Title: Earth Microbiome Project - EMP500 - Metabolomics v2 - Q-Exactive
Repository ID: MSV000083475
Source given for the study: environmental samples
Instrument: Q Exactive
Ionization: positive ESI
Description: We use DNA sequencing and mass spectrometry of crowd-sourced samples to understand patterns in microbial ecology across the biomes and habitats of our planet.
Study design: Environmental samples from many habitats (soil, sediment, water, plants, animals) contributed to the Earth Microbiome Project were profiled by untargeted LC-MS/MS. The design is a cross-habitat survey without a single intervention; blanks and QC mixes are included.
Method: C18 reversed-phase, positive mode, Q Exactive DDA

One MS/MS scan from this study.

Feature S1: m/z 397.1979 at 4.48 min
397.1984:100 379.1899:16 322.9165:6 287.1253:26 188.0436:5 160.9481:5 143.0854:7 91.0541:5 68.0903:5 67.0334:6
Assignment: Ion formula probably C22H30NaO5+.
Fragment ions: 91.0541 C7H7+; 143.0854 C11H11+; 188.0436 C9H9NaO3+•; 287.1253 C15H20NaO4+; 397.1984 C22H30NaO5+ (precursor)
